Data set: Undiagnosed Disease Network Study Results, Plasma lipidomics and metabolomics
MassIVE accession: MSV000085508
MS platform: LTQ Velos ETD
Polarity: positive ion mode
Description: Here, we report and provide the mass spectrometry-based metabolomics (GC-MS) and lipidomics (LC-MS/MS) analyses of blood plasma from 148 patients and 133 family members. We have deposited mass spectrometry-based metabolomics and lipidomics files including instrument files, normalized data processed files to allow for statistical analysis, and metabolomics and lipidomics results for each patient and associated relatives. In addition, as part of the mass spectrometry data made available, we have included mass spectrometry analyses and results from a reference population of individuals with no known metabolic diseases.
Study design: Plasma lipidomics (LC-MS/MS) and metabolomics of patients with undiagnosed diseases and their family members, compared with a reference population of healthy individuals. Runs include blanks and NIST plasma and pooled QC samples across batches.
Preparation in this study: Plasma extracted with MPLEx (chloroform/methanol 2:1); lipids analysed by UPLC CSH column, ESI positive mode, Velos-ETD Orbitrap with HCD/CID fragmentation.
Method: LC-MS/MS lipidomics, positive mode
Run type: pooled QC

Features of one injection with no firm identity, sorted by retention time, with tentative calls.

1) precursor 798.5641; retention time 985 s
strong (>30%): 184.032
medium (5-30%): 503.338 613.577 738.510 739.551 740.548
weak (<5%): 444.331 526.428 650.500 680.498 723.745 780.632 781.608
Ion C44H81NO9P+, likely [M+H]+ of C44H80NO9P; structure open. Likely class: Glycerophospholipids. This scan alone may not settle the call. Confidence 0.85.
Peak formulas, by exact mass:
503.338 = C30H47O6+
613.577 = C38H77O5+
738.510 = C41H73NO8P+ (loss of C3H8O)

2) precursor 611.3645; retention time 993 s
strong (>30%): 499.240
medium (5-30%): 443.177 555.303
Ion formula probably C40H52O3P+. Likely class: Benzene and substituted derivatives. Confidence 0.66.
Peak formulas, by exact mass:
443.177 = C28H28O3P+
499.240 = C32H36O3P+
555.303 = C36H44O3P+ (loss of C4H8)
Ranked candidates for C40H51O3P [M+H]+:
CC(C)(C)c1ccc(OP(Oc2ccc(-c3ccccc3)cc2)Oc2ccc(C(C)(C)C)cc2C(C)(C)C)c(C(C)(C)C)c1 (in silico) 0.10
none of these 0.90

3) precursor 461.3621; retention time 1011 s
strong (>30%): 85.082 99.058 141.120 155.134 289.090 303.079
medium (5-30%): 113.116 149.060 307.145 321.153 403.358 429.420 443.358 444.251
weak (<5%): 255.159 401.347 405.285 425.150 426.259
Ion formula probably C29H49O4+. Much of the strong signal is not assigned to this ion.

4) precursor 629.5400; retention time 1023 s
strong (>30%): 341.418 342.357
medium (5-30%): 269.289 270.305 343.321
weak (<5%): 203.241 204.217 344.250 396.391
Ion formula probably C41H71O4+. The selected precursor is its M+2 isotope peak.

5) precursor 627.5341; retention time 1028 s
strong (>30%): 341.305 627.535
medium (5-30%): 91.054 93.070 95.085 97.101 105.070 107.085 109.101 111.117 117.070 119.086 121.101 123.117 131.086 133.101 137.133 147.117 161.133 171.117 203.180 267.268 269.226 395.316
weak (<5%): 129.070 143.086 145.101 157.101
Ion formula probably C41H71O4+.
Peak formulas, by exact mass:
91.054 = C7H7+
93.070 = C7H9+
95.085 = C7H11+
97.101 = C7H13+
105.070 = C8H9+
107.085 = C8H11+
109.101 = C8H13+
111.117 = C8H15+
117.070 = C9H9+
119.086 = C9H11+
121.101 = C9H13+
123.117 = C9H15+
129.070 = C10H9+
131.086 = C10H11+
133.101 = C10H13+
137.133 = C10H17+
143.086 = C11H11+
145.101 = C11H13+
147.117 = C11H15+
157.101 = C12H13+
161.133 = C12H17+
171.117 = C13H15+
203.180 = C15H23+
267.268 = C18H35O+
269.226 = C20H29+
341.305 = C21H41O3+
395.316 = C24H43O4+
627.535 = C41H71O4+ (precursor)

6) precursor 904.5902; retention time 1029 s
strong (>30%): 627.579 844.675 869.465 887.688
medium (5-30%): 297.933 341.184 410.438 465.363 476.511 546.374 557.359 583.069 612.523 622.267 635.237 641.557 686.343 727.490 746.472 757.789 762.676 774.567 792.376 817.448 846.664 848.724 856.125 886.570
Ion formula probably C47H87NO13P+.

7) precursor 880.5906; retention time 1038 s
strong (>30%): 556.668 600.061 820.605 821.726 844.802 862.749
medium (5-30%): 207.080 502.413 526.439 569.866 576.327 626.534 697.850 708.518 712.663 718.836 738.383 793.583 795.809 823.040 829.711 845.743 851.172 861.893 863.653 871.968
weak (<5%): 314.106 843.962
Ion formula probably C45H87NO13P+. This scan alone may not settle the call. Much of the strong signal is not assigned to this ion.

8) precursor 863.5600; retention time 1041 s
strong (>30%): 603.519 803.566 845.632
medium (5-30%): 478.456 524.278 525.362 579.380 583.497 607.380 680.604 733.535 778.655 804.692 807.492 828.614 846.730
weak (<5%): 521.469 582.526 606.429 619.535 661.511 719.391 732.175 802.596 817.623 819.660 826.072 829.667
Ion formula probably C45H84O13P+. This scan alone may not settle the call.

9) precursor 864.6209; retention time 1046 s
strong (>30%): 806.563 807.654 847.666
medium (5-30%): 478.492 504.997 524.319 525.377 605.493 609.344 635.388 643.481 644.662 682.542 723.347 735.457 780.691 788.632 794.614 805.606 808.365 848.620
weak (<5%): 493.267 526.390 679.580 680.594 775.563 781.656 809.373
Ion formula probably C46H90NO11S+. This scan alone may not settle the call. Much of the strong signal is not assigned to this ion.

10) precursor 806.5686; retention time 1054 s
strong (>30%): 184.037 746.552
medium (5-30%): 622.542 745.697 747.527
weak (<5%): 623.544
Ion C46H81NO8P+, likely [M+H]+ of C46H80NO8P; structure open. Likely class: Glycerophospholipids. Confidence 0.77.
Peak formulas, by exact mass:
184.037 = C4H11NO5P+
622.542 = C38H72NO5+

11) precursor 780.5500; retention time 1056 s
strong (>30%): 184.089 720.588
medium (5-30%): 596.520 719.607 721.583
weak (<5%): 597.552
Likely the lipid PC 36:5 (C44H78NO8P, [M+H]+). Confidence 0.76.
Peak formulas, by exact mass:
596.520 = C43H66N+

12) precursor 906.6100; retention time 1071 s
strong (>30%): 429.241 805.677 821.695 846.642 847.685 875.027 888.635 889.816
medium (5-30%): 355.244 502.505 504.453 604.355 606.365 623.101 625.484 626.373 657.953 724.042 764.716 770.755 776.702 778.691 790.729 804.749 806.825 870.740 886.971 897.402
Ion formula probably C47H89NO13P+. This ion alone may not settle the call. Much of the strong signal is not assigned to this ion.

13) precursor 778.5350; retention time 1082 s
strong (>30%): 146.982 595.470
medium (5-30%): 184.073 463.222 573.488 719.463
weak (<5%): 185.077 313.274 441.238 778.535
Ion formula probably C42H78NNaO8P+. Likely class: Glycerophospholipids. Confidence 0.51.
Peak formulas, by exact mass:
146.982 = C2H5NaO4P+
313.274 = C19H37O3+
463.222 = C23H37NaO6P+
719.463 = C39H69NaO8P+ (loss of C3H9N)
778.535 = C42H78NNaO8P+ (precursor)

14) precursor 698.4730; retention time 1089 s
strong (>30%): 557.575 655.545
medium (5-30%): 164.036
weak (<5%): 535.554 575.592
Ion formula C36H70NNaO8P+; adduct and structure open. This scan alone may not settle the call. Much of the strong signal is not assigned to this ion.

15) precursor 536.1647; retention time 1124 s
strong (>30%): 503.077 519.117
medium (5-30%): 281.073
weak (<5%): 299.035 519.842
Likely siloxane background ion. This scan alone may not settle the call. Confidence 0.93.
